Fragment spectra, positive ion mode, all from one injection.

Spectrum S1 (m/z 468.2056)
58.996,8 "C2H3S+"
76.022,14 "C2H6NS+"
81.071,9 "C6H9+"
91.055,6 "C7H7+"
93.070,16 "C7H9+"
95.050,6 "C6H7O+"
105.001,9 "C3H5O2S+"
105.070,11 "C8H9+"
119.049,6 "C8H7O+"
119.086,13 "C9H11+"
122.027,100 "C3H8NO2S+"
123.044,7 "C7H7O2+"
143.086,6 "C11H11+"
145.101,12 "C11H13+"
157.101,9 "C12H13+"
181.086,7 "C10H13O3+"
283.169,13 "C19H23O2+"
301.180,9 "C19H25O3+"
311.164,16 "C20H23O3+"
329.175,28 "C20H25O4+"
347.185,21 "C20H27O5+"
468.204,24 "C23H34NO7S+ (precursor)"
ID: Best ion formula, uncertain: C23H34NO7S+. Energy setting: 27.5.

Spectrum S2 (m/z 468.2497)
72.081,14 "C4H10N+"
81.034,5 "C5H5O+"
89.039,4
91.055,10 "C7H7+"
112.112,8 "C7H14N+"
117.034,13 "C8H5O+"
119.049,20 "C8H7O+"
129.139,4 "C7H17N2+"
145.028,55 "C9H5O2+"
146.165,4 "C7H20N3+"
147.044,90 "C9H7O2+"
149.060,5 "C9H9O2+"
177.055,89 "C10H9O3+"
191.081,15 "C10H11N2O2+"
204.102,43 "C12H14NO2+"
234.112,7 "C13H16NO3+"
248.128,11 "C14H18NO3+"
292.202,8 "C16H26N3O2+"
307.127,4
322.212,17 "C17H28N3O3+"
451.223,14 "C26H31N2O5+ (loss of NH3)"
468.249,100 "C26H34N3O5+ (precursor)"
ID: [M+H]+ of C26H33N3O5; a weak lead is COc1cc(C=CC(=O)NCCCNCCCCNC(=O)C=Cc2ccc(O)cc2)ccc1O or something close to it. Energy setting: 27.5.
Structure candidates for C26H33N3O5 [M+H]+, most likely first: COc1cc(C=CC(=O)N(CCCCN)CCCNC(=O)C=Cc2ccc(O)cc2)ccc1O, p=18%; COc1cc(C=CC(=O)NCCCN(CCCCN)C(=O)C=Cc2ccc(O)cc2)ccc1O, p=10%; COc1cc(C=CC(=O)NCCCCNCCCNC(=O)C=Cc2ccc(O)cc2)ccc1O, p=4%; COc1cc(C=CC(=O)NCCCNCCCCNC(=O)C=Cc2ccc(O)cc2)ccc1O, p=4%; none of these, p=64%

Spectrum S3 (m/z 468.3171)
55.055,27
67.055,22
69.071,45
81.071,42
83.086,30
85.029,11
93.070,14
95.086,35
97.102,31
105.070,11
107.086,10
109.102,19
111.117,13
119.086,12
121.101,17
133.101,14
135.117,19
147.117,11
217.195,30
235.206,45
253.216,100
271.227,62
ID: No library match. No formula scored well. Small ions: 147.117 C11H15+, 135.117 C10H15+, 133.101 C10H13+, 121.101 C9H13+, 111.117 C8H15+, 109.102 C8H13+, 107.086 C8H11+, 105.070 C8H9+, 97.102 C7H13+, 95.086 C7H11+, 93.070 C7H9+, 85.029 C4H5O2+. Energy setting: 27.5.

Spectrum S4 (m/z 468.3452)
60.082,11 "C3H10N+"
71.074,4
86.097,24 "C5H12N+"
98.985,2
104.107,100 "C5H14NO+"
125.000,14 "C2H6O4P+"
184.073,15 "C5H15NO4P+"
468.345,30 "C23H51NO6P+ (precursor)"
ID: Probably LPC O-15:0, C23H50NO6P, as [M+H]+. Energy setting: 27.5.

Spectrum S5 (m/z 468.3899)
55.055,6 "C4H7+"
57.071,83 "C4H9+"
62.061,17
69.071,10 "C5H9+"
71.086,64 "C5H11+"
81.071,7 "C6H9+"
85.102,38 "C6H13+"
87.045,6 "C4H7O2+"
89.060,100
95.086,8 "C7H11+"
97.102,7 "C7H13+"
98.985,9
99.117,10 "C7H15+"
111.117,7 "C8H15+"
133.086,60
155.010,11
177.112,27
283.175,40 "C12H27O7+"
296.294,10
314.278,15
327.289,71
451.363,43 "C24H51O7+ (loss of NH3)"
ID: [M+NH4]+ of C24H50O7; a weak lead is Hexaethylene glycol monododecyl ether, CCCCCCCCCCCCOCCOCCOCCOCCOCCOCCO or something close to it. Energy setting: 27.5.
Structure candidates for C24H50O7 [M+NH4]+, most likely first: Hexaethylene glycol monododecyl ether, CCCCCCCCCCCCOCCOCCOCCOCCOCCOCCO, p=54%; none of these, p=46%

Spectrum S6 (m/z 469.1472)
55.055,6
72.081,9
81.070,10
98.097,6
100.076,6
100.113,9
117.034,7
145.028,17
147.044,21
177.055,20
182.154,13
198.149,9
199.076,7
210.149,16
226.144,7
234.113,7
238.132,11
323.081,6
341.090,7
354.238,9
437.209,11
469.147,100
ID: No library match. No formula scored well. Small ions: 100.113 C6H14N+, 100.076 C5H10NO+, 98.097 C6H12N+, 81.070 C6H9+. Energy setting: 27.5.

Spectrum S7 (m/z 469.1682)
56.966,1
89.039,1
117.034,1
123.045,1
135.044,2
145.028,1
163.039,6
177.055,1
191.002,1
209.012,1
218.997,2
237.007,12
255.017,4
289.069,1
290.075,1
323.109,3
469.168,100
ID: Best ion formula, uncertain: C20H30NaO11+. The call may need more than this one scan. Energy setting: 27.5.

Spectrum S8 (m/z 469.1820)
53.039,4
69.034,9 "C4H5O+"
71.050,5 "C4H7O+"
81.034,23 "C5H5O+"
83.050,5 "C5H7O+"
99.045,11 "C5H7O2+"
109.029,10 "C6H5O2+"
145.076,4 "C9H9N2+"
147.092,8 "C9H11N2+"
173.071,9 "C10H9N2O+"
175.087,10 "C10H11N2O+"
191.082,100 "C10H11N2O2+"
289.119,7 "C15H17N2O4+"
307.129,34 "C15H19N2O5+"
325.139,30 "C15H21N2O6+"
331.129,7 "C17H19N2O5+"
349.139,7 "C17H21N2O6+"
389.170,4
397.139,5 "C21H21N2O6+ (loss of H8O4)"
415.150,11 "C21H23N2O7+ (loss of 3 H2O)"
433.161,12 "C21H25N2O8+ (loss of 2 H2O)"
451.172,12 "C21H27N2O9+ (loss of H2O)"
ID: Best ion formula, uncertain: C21H29N2O10+. Energy setting: 27.5.

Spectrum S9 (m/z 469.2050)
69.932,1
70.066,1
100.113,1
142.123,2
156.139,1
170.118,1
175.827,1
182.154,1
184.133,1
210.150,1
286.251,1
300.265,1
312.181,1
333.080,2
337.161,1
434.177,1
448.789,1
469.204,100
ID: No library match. No formula scored well. Small ions: 170.118 C9H16NO2+, 156.139 C9H18NO+, 142.123 C8H16NO+, 100.113 C6H14N+. Energy setting: 27.5.

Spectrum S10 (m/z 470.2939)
55.019,25 "C3H3O+"
65.006,24 "CH5OS+"
73.029,33 "C3H5O2+"
105.070,2
119.016,39 "C4H7O2S+"
123.011,2
137.027,100 "C4H9O3S+"
285.221,8 "C20H29O+"
ID: Best ion formula, uncertain: C25H44NO5S+. Energy setting: 27.5.

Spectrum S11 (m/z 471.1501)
85.029,3
91.055,5 "C7H7+"
97.029,2
119.049,15 "C8H7O+"
137.060,2
147.044,100 "C9H7O2+"
305.081,2
309.097,5 "C15H17O7+"
337.107,3
ID: The ion is C21H27O12+. Class: Cinnamic acids and derivatives. Energy setting: 27.5.
Structure candidates for C21H28O13 [M+H-H2O]+, most likely first: O=C(C=Cc1ccc(O)cc1)OCC1OC(O)C(OC2OC(CO)C(O)C(O)C2O)C(O)C1O, p=13%; O=C(C=Cc1ccc(O)cc1)OC1C(CO)OC(O)C(O)C1OC1OC(CO)C(O)C(O)C1O, p=7%; O=C(C=Cc1ccc(O)cc1)OC1C(CO)OC(CO)(OC2OC(CO)C(O)C(O)C2O)C1O (in silico), p=5%; none of these, p=75%

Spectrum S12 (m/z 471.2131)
89.039,7 "C7H5+"
117.034,22 "C8H5O+"
145.029,57 "C9H5O2+"
147.044,3
149.060,9 "C9H9O2+"
177.055,100 "C10H9O3+"
178.059,3
248.129,9 "C14H18NO3+"
260.128,4 "C15H18NO3+"
277.155,24 "C15H21N2O3+"
295.165,11 "C15H23N2O4+"
453.202,13 "C25H29N2O6+ (loss of H2O)"
ID: Tentatively COc1cc(C=CC(=O)NCCC(O)CCNC(=O)C=Cc2ccc(O)c(OC)c2)ccc1O (C25H30N2O7, [M+H]+). Class: Cinnamic acids and derivatives. Energy setting: 27.5.
Structure candidates for C25H30N2O7 [M+H]+, most likely first: COc1cc(C=CC(=O)NCCC(O)CCNC(=O)C=Cc2ccc(O)c(OC)c2)ccc1O, p=62%; none of these, p=38%

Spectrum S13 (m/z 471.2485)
55.055,14 "C4H7+"
57.034,9 "C3H5O+"
67.055,27 "C5H7+"
69.071,18 "C5H9+"
79.055,8 "C6H7+"
81.071,30 "C6H9+"
83.086,8 "C6H11+"
91.055,5 "C7H7+"
93.070,7 "C7H9+"
95.086,22 "C7H11+"
97.102,3
105.070,3
107.086,4
109.102,6 "C8H13+"
119.086,4
121.102,3
123.117,2
133.101,2
134.982,100 "CH5NaO4P+"
337.274,34 "C21H37O3+"
359.256,13 "C21H36NaO3+"
471.249,71 "C22H41NaO7P+ (precursor)"
ID: [M+Na]+ of C22H41O7P; a weak lead is CCCCCC=CCC=CCCCCCCCC(=O)OCC(O)COP(=O)(O)OC or something close to it. Class: Glycerophospholipids. Energy setting: 27.5.
Structure candidates for C22H41O7P [M+Na]+, most likely first: CCCCCC=CCC=CCCCCCCCC(=O)OCC(O)COP(=O)(O)OC, p=57%; CCCCCC=CCC=CCCCCCCCC(=O)OC(CO)COP(=O)(O)OC (in silico), p=4%; none of these, p=39%

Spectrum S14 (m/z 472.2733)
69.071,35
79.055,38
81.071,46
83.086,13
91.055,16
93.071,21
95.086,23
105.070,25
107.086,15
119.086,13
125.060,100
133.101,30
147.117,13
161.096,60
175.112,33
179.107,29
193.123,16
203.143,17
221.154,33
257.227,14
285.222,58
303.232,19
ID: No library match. No formula scored well. Small ions: 147.117 C11H15+, 133.101 C10H13+, 125.060 C7H9O2+, 119.086 C9H11+, 105.070 C8H9+, 95.086 C7H11+. Energy setting: 27.5.

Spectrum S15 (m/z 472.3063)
79.055,27 "C6H7+"
81.071,97 "C6H9+"
83.086,10 "C6H11+"
91.055,8 "C7H7+"
93.071,14 "C7H9+"
95.086,15 "C7H11+"
97.065,9 "C6H9O+"
105.070,16 "C8H9+"
107.086,11 "C8H11+"
109.102,12 "C8H13+"
119.086,15 "C9H11+"
121.101,10 "C9H13+"
125.060,70 "C7H9O2+"
133.101,11 "C10H13+"
137.060,11 "C8H9O2+"
145.101,12 "C11H13+"
175.148,14 "C13H19+"
203.143,33 "C14H19O+"
219.138,12 "C14H19O2+"
221.154,53 "C14H21O2+"
255.210,15 "C19H27+"
301.216,100 "C20H29O2+"
ID: Best ion formula, uncertain: C28H42NO5+. Energy setting: 27.5.

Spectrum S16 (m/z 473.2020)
67.055,24 "C5H7+"
85.029,10 "C4H5O2+"
85.065,12 "C5H9O+"
93.070,8 "C7H9+"
95.086,100 "C7H11+"
105.019,9 "C3H5O4+"
107.086,10 "C8H11+"
113.060,12 "C6H9O2+"
119.086,16 "C9H11+"
123.081,33 "C8H11O+"
135.117,14 "C10H15+"
137.060,10 "C8H9O2+"
149.096,29 "C10H13O+"
161.132,11 "C12H17+"
163.112,9 "C11H15O+"
189.127,17 "C13H17O+"
201.055,15 "C12H9O3+"
207.138,69 "C13H19O2+"
305.081,14
337.107,20
443.218,12
473.198,14 "C22H33O11+ (precursor)"
ID: C22H33O11+; most likely C22H32O11 as [M+H]+. No structure assigned. Energy setting: 27.5.

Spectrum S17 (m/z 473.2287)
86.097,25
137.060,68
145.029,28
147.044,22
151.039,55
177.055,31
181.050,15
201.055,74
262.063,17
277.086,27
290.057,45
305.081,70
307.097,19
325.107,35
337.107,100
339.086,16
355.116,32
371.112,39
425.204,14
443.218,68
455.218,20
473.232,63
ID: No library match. No formula scored well. Precursor loses H2O to 455.218, CH2O to 443.218. Small ions: 151.039 C8H7O3+. Energy setting: 27.5.

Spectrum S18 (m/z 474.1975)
57.034,5 "C3H5O+"
69.034,3
73.029,12 "C3H5O2+"
85.029,5 "C4H5O2+"
97.029,5 "C5H5O2+"
107.050,37 "C7H7O+"
115.039,5 "C5H7O3+"
117.070,3
135.081,14 "C9H11O+"
145.028,4
145.065,5 "C10H9O+"
163.075,100 "C10H11O2+"
177.055,5 "C10H9O3+"
ID: Best ion formula, uncertain: C21H32NO11+. Energy setting: 27.5.

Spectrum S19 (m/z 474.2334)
62.040,29
133.101,100 "C10H13+"
191.071,44 "C11H11O3+"
191.143,88 "C13H19O+"
209.152,34
314.672,30
379.081,62
ID: Best ion formula, uncertain: C22H36NO10+. Energy setting: 27.5.

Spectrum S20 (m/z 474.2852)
55.055,4 "C4H7+"
67.055,11 "C5H7+"
69.071,7 "C5H9+"
79.055,4 "C6H7+"
81.034,5 "C5H5O+"
81.071,5 "C6H9+"
91.055,4 "C7H7+"
93.071,5 "C7H9+"
95.086,6 "C7H11+"
109.102,7 "C8H13+"
136.052,8 "C8H8O2+•"
137.060,7 "C8H9O2+"
149.060,5 "C9H9O2+"
153.055,4 "C8H9O3+"
164.071,6 "C9H10NO2+"
165.079,11 "C9H11NO2+•"
166.086,12 "C9H12NO2+"
189.079,4 "C11H11NO2+•"
191.086,8 "C15H11+"
284.162,4 "C15H24O5+•"
456.276,4 "C27H38NO5+ (loss of H2O)"
474.286,100 "C27H40NO6+ (precursor)"
ID: Best ion formula, uncertain: C27H40NO6+. Energy setting: 27.5.

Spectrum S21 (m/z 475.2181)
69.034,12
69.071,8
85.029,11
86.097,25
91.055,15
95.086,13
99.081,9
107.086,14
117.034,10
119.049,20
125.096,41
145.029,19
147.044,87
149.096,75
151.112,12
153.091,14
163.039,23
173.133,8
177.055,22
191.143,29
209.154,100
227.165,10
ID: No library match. No formula scored well. Precursor loses C12H20O10 to 151.112. Small ions: 173.133 C13H17+, 151.112 C10H15O+, 149.096 C10H13O+, 125.096 C8H13O+, 107.086 C8H11+, 99.081 C6H11O+, 95.086 C7H11+, 91.055 C7H7+, 86.097 C5H12N+, 85.029 C4H5O2+. Often a marker: 91.055 (benzyl or tropylium), 86.097 (leucine or isoleucine immonium); isomers are possible. Energy setting: 27.5.

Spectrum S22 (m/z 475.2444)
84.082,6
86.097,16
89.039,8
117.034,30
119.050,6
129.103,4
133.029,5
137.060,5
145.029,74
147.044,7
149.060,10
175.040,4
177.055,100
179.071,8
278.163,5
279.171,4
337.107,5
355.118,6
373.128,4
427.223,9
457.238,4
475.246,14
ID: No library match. Formula candidates: C25H35N2O7+ 0.22. Energy setting: 27.5.

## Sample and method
Species named by the depositors: Sagittaria trifolia
MS platform: Q Exactive
Data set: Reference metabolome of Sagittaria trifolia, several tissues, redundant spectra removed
